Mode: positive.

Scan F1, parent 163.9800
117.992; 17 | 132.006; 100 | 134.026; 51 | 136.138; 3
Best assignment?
Likely inorganic or metal-containing ion. This scan alone may not settle the call. Confidence 0.78. It comes off at 18.6 min.

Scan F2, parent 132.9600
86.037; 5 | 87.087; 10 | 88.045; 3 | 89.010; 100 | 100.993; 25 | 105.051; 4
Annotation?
Likely inorganic or metal-containing ion. This scan alone may not settle the call. Confidence 0.78. It comes off at 18.2 min.

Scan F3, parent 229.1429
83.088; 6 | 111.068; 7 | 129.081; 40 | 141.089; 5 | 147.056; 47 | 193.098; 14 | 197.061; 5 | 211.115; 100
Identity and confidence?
Ion formula probably C12H21O4+. This scan alone may not settle the call. Much of the strong signal is not assigned to this ion. It comes off at 18.3 min.

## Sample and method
Species: Homo sapiens
Instrument: LTQ Orbitrap Velos (Thermo Scientific)
Preparation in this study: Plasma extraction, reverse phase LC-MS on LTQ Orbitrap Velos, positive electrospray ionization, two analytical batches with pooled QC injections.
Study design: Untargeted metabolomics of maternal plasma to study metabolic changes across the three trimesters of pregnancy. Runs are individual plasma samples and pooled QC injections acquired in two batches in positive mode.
Run details: material: maternal plasma
Dataset: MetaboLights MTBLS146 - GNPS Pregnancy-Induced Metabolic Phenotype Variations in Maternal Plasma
